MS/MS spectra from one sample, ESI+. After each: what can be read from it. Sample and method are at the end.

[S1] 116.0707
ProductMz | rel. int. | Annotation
57.9350 | 22 | 
70.0654 | 100 | C4H8N+ pyrrolinium (proline/pyrrolidine immonium)
74.9379 | 28 | 
92.9483 | 12 | 
103.9093 | 4 | 
Annotation: Likely Proline, O=C(O)C1CCCN1 (C5H9NO2, [M+H]+). Class: Carboxylic acids and derivatives. (p = 0.90). Retention time: 259 s.
Possible structures for C5H9NO2 [M+H]+ (probability): Proline, O=C(O)C1CCCN1: 90%; other: 10%

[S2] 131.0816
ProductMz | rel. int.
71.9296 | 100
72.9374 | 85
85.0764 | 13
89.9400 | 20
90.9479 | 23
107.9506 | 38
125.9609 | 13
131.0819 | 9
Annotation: Likely inorganic or metal-containing ion. (p = 0.80). Retention time: 260 s.

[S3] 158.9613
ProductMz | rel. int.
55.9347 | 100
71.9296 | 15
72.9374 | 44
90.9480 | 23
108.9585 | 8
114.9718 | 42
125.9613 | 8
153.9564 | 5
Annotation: Likely inorganic or metal-containing ion. (p = 0.80). Retention time: 260 s.

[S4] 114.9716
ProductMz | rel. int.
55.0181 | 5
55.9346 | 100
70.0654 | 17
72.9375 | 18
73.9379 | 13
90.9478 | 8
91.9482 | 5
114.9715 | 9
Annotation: Likely inorganic or metal-containing ion. (p = 0.80). Retention time: 261 s.

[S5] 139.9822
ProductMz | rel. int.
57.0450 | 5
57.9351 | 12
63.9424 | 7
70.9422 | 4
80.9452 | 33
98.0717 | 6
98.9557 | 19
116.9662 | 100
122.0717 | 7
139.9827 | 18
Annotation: Likely inorganic or metal-containing ion. (p = 0.80). Retention time: 261 s.

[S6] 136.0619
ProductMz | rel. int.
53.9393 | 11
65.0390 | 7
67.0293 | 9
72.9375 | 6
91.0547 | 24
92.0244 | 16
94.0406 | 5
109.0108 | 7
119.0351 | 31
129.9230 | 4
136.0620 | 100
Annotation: Neutral losses: NH3 to 119.0351. Small ions: 94.0406 C4H4N3+, 92.0244 C4H2N3+, 91.0547 C7H7+, 67.0293 C3H3N2+, 65.0390 C5H5+. Commonly read as 91.0547 (benzyl or tropylium), though other structures fit. Retention time: 262 s.

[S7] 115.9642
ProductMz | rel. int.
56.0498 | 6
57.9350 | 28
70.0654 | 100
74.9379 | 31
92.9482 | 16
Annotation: Not annotated. Retention time: 262 s.

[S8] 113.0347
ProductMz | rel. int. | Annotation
53.0025 | 8 | C3HO+ (loss of CH4N2O)
53.9394 | 6 | 
61.9282 | 5 | 
68.0136 | 5 | C3H2NO+ (loss of CH3NO)
68.0499 | 7 | 
70.0290 | 77 | C3H4NO+ (loss of HNCO)
71.9405 | 28 | 
83.0606 | 10 | 
96.0082 | 47 | C4H2NO2+ (loss of NH3)
113.0347 | 100 | precursor
Annotation: Likely Uracil, O=c1cc[nH]c(=O)[nH]1 (C4H4N2O2, [M+H]+). Class: Diazines. (p = 0.72). Retention time: 263 s.
Possible structures for C4H4N2O2 [M+H]+ (probability): Uracil, O=c1cc[nH]c(=O)[nH]1: 72%; 4-iminooxazin-3-one, N=c1cco[nH]c1=O: 4%; other: 24%

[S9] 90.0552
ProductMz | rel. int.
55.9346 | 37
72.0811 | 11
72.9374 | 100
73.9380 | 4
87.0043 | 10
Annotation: Tentative composition C3H8NO2+. Much of the strong signal is not assigned to this ion. Retention time: 263 s.

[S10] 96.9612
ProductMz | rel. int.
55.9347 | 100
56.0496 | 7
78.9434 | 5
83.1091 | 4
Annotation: Likely inorganic or metal-containing ion. (p = 0.65). Retention time: 264 s.

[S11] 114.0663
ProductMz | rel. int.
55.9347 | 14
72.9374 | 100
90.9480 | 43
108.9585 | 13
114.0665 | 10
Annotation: Tentative composition C4H8N3O+. This scan alone may not settle the call. Much of the strong signal is not assigned to this ion. Retention time: 264 s.

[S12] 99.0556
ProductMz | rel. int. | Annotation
53.0253 | 9 | 
56.0498 | 33 | C3H6N+ (loss of HNCO)
57.0449 | 58 | C2H5N2+ (loss of C2H2O)
57.9351 | 12 | 
58.0291 | 14 | C2H4NO+ (loss of C2H3N)
72.0447 | 19 | C3H6NO+ (loss of HCN)
72.9377 | 19 | 
99.0557 | 100 | precursor
Annotation: Likely formula C4H6N2O ([M+H]+, ion C4H7N2O+). (p = 0.89). Retention time: 264 s.

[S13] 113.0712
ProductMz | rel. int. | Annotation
54.0342 | 8 | C3H4N+ (loss of C2H5NO)
68.0136 | 9 | C3H2NO+ (loss of C2H7N)
68.0499 | 10 | C4H6N+ (loss of CH3NO)
70.0290 | 100 | C3H4NO+ (loss of C2H5N)
71.8785 | 7 | 
71.9296 | 11 | 
71.9405 | 32 | 
77.9742 | 6 | 
83.0608 | 13 | C4H7N2+ (loss of CH2O)
88.0917 | 6 | 
95.0243 | 8 | 
96.0083 | 75 | 
96.0445 | 7 | C5H6NO+ (loss of NH3)
Annotation: Tentative composition C5H9N2O+. (p = 0.71). Retention time: 265 s.

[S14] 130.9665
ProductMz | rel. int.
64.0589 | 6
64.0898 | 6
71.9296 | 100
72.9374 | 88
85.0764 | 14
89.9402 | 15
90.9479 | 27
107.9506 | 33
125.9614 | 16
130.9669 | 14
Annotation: Likely inorganic or metal-containing ion. (p = 0.80). Retention time: 265 s.

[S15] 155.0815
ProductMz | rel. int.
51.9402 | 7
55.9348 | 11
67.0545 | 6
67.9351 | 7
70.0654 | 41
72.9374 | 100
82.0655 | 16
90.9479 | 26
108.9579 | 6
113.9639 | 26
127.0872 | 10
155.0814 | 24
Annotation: Tentative composition C7H11N2O2+. Much of the strong signal is not assigned to this ion. Retention time: 265 s.

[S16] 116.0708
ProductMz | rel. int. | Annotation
57.9348 | 24 | 
70.0653 | 100 | C4H8N+ pyrrolinium (proline/pyrrolidine immonium)
74.9378 | 30 | 
92.9481 | 15 | 
116.0708 | 7 | precursor
Annotation: Likely Proline, O=C(O)C1CCCN1 (C5H9NO2, [M+H]+). Class: Carboxylic acids and derivatives. (p = 0.90). Retention time: 266 s.
Possible structures for C5H9NO2 [M+H]+ (probability): Proline, O=C(O)C1CCCN1: 90%; other: 10%

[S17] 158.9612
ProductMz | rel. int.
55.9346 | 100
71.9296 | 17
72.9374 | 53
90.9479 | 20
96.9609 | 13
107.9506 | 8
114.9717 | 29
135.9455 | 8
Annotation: Likely inorganic or metal-containing ion. (p = 0.80). Retention time: 266 s.

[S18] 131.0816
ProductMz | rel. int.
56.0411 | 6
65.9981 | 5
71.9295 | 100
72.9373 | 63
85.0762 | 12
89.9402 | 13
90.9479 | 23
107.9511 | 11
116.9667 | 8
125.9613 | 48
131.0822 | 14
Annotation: Likely inorganic or metal-containing ion. (p = 0.80). Retention time: 267 s.

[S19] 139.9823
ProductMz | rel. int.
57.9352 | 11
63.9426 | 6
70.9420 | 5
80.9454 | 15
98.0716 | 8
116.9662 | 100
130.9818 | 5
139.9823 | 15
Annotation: Likely inorganic or metal-containing ion. (p = 0.80). Retention time: 268 s.

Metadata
MS platform: Orbitrap Fusion Lumos
Study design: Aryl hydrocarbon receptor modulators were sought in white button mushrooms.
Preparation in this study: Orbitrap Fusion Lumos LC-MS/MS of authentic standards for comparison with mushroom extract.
Sample metadata: run type: standard; material: 2-mercaptobenzothiazole
Title: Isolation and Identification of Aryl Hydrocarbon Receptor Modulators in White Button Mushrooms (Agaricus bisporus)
Tags: AHR receptor, White botton mushroom, mass spectrometry
